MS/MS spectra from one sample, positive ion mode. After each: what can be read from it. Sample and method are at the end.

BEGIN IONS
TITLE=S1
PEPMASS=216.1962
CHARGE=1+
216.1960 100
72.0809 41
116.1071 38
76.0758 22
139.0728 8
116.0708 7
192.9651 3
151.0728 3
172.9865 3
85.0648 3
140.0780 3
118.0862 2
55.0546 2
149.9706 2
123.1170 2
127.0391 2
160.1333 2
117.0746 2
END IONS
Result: C12H26NO2+; most likely C12H25NO2 as [M+H]+. No structure assigned. This scan alone may not settle the call. (p = 0.90). It comes off at 29 s.
Peak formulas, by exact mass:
55.0546 C4H7+
72.0809 C4H10N+
76.0758 C3H10NO+
85.0648 C5H9O+
116.0708 C5H10NO2+
116.1071 C6H14NO+
118.0862 C5H12NO2+ loss of C7H14
123.1170 C9H15+ loss of C3H11NO2
216.1960 C12H26NO2+ precursor
Ranked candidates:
0.13 1-(2-hydroxypropyl)-2,2,6,6-tetramethylpiperidin-4-ol, CC(O)CN1C(C)(C)CC(O)CC1(C)C as [M+H]+
0.08 1-(3-hydroxypropyl)-2,2,6,6-tetramethylpiperidin-4-ol, CC1(C)CC(O)CC(C)(C)N1CCCO as [M+H]+ (in silico)
0.03 CC1(C)CC(O)CC(C)(C)[N+]1(C)CCO as [M]+
0.76 not listed

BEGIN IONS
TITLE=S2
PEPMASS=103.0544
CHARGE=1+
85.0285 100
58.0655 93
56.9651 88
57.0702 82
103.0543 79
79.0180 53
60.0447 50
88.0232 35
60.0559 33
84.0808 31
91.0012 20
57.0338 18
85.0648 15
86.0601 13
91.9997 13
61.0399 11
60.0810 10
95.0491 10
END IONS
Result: No annotation. It comes off at 30 s.

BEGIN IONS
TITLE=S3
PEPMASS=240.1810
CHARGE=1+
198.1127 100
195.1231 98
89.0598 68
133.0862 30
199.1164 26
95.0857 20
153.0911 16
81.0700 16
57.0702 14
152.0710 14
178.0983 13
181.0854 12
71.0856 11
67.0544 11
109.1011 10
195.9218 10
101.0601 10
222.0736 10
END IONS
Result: C10H26NO5+; most likely C10H22O5 as [M+NH4]+. No structure assigned. (p = 0.74). It comes off at 30 s.
Peak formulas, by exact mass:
57.0702 C4H9+
67.0544 C5H7+
71.0856 C5H11+
81.0700 C6H9+
89.0598 C4H9O2+
95.0857 C7H11+
101.0601 C5H9O2+
109.1011 C8H13+
195.1231 C8H19O5+ loss of C2H7N
Ranked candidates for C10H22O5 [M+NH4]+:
0.19 3,6,9,12-Tetraoxatetradecan-1-ol, CCOCCOCCOCCOCCO
0.81 not listed

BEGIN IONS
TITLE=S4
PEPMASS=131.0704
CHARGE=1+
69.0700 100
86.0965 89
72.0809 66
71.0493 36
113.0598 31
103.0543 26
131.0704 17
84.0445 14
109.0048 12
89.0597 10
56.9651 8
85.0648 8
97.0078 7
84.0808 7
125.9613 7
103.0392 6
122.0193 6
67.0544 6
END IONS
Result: Mass differences fit H2O to 113.0598, C2H4O2 to 71.0493. By mass alone: 113.0598 C6H9O2+, 103.0392 C4H7O3+, 89.0597 C4H9O2+, 85.0648 C5H9O+, 84.0445 C4H6NO+, 71.0493 C4H7O+, 69.0700 C5H9+, 67.0544 C5H7+. It comes off at 30 s.

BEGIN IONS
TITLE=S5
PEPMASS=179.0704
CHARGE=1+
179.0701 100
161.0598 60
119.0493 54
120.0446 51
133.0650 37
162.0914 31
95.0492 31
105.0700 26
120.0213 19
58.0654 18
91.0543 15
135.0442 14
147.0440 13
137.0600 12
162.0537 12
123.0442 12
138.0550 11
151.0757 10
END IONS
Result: C10H11O3+; most likely C10H10O3 as [M+H]+. No structure assigned. (p = 0.85). It comes off at 31 s.
Peak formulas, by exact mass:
91.0543 C7H7+ loss of C3H4O3
95.0492 C6H7O+ loss of C4H4O2
105.0700 C8H9+ loss of C2H2O3
119.0493 C8H7O+ loss of C2H4O2
120.0213 C7H4O2+•
123.0442 C7H7O2+ loss of C3H4O
133.0650 C9H9O+ loss of CH2O2
135.0442 C8H7O2+ loss of C2H4O
137.0600 C8H9O2+ loss of C2H2O
147.0440 C9H7O2+ loss of CH4O
151.0757 C9H11O2+ loss of CO
161.0598 C10H9O2+ loss of H2O
179.0701 C10H11O3+ precursor

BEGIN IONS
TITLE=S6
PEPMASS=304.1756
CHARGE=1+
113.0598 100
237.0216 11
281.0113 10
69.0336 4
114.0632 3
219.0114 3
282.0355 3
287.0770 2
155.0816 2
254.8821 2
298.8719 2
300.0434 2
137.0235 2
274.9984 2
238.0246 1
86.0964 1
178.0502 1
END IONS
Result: Tentatively C=C(C)C(=O)OCCOCCOCCOC(=O)C(=C)C (C14H22O6, [M+NH4]+). Likely class: Carboxylic acids and derivatives. (p = 0.54). It comes off at 31 s.
Peak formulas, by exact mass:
113.0598 C6H9O2+
Ranked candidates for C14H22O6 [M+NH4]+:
0.54 C=C(C)C(=O)OCCOCCOCCOC(=O)C(=C)C
0.04 C=C(C)C(=O)OC(C)OC(C)OC(C)OC(=O)C(=C)C
0.42 not listed

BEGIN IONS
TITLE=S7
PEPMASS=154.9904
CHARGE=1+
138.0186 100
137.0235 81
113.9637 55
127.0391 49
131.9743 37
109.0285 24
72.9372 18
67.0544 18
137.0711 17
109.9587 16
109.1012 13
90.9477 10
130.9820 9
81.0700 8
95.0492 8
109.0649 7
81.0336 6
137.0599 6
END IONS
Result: Probably not a sample metabolite as such: iron adduct ion, FeC4H7N2O+. (p = 0.92). It comes off at 31 s.

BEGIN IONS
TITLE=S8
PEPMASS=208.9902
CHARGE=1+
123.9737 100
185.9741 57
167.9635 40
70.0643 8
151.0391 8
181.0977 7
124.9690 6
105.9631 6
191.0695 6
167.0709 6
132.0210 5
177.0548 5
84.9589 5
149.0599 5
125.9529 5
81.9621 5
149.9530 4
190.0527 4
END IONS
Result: Likely inorganic or metal-containing ion. (p = 0.80). It comes off at 32 s.

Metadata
Organism: Alternaria
Mass spectrometer: Q Exactive
Study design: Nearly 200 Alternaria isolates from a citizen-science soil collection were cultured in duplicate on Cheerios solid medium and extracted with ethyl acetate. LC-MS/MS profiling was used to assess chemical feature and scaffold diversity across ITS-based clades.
Extract: ethyl acetate
Method: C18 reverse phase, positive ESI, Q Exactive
Material: fungal culture extract
Time: 3 weeks
Study: Chemical and Genetic Fungal Diversity
Tags: LCMS, ALTERNARIA
MassIVE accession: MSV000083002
